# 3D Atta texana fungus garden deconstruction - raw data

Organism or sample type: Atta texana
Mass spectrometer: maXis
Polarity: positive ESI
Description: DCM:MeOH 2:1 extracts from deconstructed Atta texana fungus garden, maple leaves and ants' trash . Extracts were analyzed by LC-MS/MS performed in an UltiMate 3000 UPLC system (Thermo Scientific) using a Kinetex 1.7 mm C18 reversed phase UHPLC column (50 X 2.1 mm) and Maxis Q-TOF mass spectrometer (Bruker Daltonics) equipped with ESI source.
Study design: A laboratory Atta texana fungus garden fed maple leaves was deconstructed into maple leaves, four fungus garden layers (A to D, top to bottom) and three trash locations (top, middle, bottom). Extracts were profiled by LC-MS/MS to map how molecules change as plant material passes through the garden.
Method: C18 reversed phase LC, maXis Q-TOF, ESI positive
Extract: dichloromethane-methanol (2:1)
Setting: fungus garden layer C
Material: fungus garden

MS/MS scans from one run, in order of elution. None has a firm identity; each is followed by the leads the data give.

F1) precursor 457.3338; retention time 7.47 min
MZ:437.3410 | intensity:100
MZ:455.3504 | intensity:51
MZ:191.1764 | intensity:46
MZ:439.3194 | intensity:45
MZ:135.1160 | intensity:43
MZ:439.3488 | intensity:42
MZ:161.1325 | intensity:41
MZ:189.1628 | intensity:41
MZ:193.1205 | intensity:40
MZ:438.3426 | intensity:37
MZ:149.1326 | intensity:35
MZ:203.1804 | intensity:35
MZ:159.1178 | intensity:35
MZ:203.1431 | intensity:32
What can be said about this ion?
Small ions: 161.1325 C12H17+, 149.1326 C11H17+, 135.1160 C10H15+. Formula: undetermined. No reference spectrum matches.

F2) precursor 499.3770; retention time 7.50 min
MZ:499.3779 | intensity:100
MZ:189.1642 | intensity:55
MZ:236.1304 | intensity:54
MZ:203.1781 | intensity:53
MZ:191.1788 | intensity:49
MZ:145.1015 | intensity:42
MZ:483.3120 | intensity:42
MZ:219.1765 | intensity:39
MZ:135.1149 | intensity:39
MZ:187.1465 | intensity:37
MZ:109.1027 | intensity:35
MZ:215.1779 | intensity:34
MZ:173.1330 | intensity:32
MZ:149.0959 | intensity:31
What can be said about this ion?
Composition C32H51O4+; not identified further.

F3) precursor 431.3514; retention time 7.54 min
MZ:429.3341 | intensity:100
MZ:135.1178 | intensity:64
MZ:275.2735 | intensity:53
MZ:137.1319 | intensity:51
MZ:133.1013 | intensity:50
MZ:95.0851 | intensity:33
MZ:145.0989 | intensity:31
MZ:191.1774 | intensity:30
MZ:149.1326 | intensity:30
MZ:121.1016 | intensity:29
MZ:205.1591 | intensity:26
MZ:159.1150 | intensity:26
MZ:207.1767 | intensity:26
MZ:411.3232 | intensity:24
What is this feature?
Composition C28H47O3+; not identified further.

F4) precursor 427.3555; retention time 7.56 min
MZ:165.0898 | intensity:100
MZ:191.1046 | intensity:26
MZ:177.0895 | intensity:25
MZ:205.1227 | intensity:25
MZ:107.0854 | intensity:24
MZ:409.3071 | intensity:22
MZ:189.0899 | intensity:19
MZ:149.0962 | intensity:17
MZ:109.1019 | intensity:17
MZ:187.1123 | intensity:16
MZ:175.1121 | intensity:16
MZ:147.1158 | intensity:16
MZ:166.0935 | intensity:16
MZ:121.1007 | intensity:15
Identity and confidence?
Tentative composition C29H47O2+.

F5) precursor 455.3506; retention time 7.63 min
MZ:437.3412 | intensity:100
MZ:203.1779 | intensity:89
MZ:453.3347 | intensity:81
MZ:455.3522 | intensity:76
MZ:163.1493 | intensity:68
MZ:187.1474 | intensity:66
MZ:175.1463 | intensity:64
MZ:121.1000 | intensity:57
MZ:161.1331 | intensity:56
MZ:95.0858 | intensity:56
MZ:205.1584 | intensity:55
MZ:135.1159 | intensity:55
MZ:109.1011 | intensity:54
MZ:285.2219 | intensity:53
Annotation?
Composition C30H47O3+; not identified further. A better scan would help confirm this. (p = 0.98).
Fragment ions: 455.3522 C30H47O3+ (precursor); 437.3412 C30H45O2+ loss of H2O; 285.2219 C20H29O+; 205.1584 C14H21O+; 187.1474 C14H19+; 161.1331 C12H17+; 135.1159 C10H15+; 109.1011 C8H13+; 95.0858 C7H11+

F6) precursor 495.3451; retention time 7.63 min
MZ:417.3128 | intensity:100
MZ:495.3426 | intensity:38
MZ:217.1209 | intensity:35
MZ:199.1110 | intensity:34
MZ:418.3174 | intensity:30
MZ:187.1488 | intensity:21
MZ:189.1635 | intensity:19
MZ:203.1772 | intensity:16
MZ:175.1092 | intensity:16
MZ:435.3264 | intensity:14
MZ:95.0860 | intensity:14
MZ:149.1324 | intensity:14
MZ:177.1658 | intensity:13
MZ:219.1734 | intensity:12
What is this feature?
Composition C32H47O4+; not identified further. A better scan would help confirm this. (p = 0.93).
Fragment ions: 495.3426 C32H47O4+ (precursor); 435.3264 C30H43O2+ loss of C2H4O2; 417.3128 C30H41O+ loss of C2H6O3; 219.1734 C15H23O+; 199.1110 C14H15O+; 189.1635 C14H21+; 187.1488 C14H19+; 149.1324 C11H17+; 95.0860 C7H11+

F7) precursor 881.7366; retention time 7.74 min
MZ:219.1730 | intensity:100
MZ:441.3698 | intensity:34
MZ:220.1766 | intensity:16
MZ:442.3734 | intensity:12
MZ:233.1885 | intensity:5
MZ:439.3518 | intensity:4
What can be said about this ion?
Tentative composition C60H97O4+. (p = 0.83).
Fragment ions: 219.1730 C15H23O+

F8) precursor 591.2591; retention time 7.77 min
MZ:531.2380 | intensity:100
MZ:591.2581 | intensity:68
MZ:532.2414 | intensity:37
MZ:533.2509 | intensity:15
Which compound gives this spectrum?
Tentative composition C35H35N4O5+. A better scan would help confirm this. (p = 0.74).
Fragment ions: 591.2581 C35H35N4O5+ (precursor); 531.2380 C33H31N4O3+ loss of C2H4O2

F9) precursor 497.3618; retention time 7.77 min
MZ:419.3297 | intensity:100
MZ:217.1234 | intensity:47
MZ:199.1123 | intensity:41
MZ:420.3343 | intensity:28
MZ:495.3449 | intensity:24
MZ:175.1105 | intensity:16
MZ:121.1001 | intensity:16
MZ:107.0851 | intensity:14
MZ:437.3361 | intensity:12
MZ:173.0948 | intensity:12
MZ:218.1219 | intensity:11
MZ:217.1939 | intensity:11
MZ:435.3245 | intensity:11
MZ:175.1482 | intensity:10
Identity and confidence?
Composition C32H49O4+; not identified further. A better scan would help confirm this. (p = 0.97).
Fragment ions: 435.3245 C30H43O2+ loss of C2H6O2; 419.3297 C30H43O+ loss of C2H6O3; 217.1939 C16H25+; 199.1123 C14H15O+; 175.1482 C13H19+; 107.0851 C8H11+

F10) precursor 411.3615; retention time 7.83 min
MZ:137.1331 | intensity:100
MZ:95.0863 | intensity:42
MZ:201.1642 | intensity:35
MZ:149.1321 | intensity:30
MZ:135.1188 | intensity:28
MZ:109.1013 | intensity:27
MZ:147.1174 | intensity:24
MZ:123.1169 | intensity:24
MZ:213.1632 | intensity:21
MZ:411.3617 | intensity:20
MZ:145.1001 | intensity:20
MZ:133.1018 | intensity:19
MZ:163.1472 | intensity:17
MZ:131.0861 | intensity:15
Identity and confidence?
C29H47O+; most likely C29H46O as [M+H]+. No structure assigned. Likely class: Steroids and steroid derivatives. (p = 0.80).
Fragment ions: 411.3617 C29H47O+ (precursor); 213.1632 C16H21+; 201.1642 C15H21+; 163.1472 C12H19+; 149.1321 C11H17+; 137.1331 C10H17+; 131.0861 C10H11+; 123.1169 C9H15+; 109.1013 C8H13+; 95.0863 C7H11+

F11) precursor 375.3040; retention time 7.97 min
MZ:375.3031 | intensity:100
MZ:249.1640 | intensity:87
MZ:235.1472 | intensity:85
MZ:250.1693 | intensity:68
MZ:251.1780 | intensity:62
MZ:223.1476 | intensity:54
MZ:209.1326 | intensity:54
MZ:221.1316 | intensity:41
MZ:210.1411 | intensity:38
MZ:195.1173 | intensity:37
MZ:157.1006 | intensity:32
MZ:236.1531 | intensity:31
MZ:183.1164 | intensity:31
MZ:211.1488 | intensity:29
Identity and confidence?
Tentative composition C28H39+. This ion alone may not settle the call. (p = 0.77).
Fragment ions: 375.3031 C28H39+ (precursor); 251.1780 C19H23+; 249.1640 C19H21+; 235.1472 C18H19+; 223.1476 C17H19+; 221.1316 C17H17+; 211.1488 C16H19+; 210.1411 C16H18+•; 209.1326 C16H17+; 195.1173 C15H15+; 183.1164 C14H15+; 157.1006 C12H13+

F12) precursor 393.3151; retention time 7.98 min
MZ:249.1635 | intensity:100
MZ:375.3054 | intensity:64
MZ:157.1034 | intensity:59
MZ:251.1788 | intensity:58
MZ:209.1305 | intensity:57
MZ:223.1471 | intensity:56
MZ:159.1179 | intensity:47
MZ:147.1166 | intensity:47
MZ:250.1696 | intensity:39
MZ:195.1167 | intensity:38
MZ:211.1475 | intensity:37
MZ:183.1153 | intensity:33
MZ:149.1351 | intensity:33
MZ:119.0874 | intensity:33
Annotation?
Tentative composition C28H41O+.

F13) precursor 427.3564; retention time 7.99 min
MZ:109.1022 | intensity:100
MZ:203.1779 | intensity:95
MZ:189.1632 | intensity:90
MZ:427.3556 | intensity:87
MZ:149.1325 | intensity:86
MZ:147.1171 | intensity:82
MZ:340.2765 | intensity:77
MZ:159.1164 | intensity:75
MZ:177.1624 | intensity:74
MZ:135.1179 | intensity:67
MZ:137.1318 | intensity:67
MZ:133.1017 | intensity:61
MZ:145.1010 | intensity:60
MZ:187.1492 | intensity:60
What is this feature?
Composition C29H47O2+; not identified further. (p = 0.98).
Fragment ions: 427.3556 C29H47O2+ (precursor); 340.2765 C24H36O+•; 189.1632 C14H21+; 159.1164 C12H15+; 149.1325 C11H17+; 137.1318 C10H17+

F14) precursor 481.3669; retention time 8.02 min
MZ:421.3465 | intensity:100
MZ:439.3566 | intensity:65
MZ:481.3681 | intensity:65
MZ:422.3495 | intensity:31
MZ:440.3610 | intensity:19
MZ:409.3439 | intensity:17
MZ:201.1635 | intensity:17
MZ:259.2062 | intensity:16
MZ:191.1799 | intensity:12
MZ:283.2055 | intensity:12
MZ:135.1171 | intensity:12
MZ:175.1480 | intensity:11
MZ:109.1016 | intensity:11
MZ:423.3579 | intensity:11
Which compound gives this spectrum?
Tentative composition C32H49O3+. (p = 0.79).
Fragment ions: 481.3681 C32H49O3+ (precursor); 439.3566 C30H47O2+ loss of C2H2O; 421.3465 C30H45O+ loss of C2H4O2; 283.2055 C20H27O+; 259.2062 C18H27O+; 201.1635 C15H21+; 191.1799 C14H23+; 175.1480 C13H19+; 135.1171 C10H15+; 109.1016 C8H13+

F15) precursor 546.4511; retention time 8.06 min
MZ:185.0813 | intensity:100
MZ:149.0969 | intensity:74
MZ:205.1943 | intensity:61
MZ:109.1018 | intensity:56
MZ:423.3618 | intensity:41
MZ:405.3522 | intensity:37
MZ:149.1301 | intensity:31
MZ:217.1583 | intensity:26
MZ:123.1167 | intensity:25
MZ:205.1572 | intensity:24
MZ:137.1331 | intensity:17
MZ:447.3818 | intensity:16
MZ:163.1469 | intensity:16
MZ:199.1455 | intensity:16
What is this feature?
Tentative composition C34H60NO4+. (p = 0.86).
Fragment ions: 447.3818 C29H51O3+ loss of C5H9NO; 217.1583 C15H21O+; 205.1943 C15H25+; 185.0813 C9H13O4+; 149.0969 C10H13O+; 137.1331 C10H17+; 123.1167 C9H15+; 109.1018 C8H13+
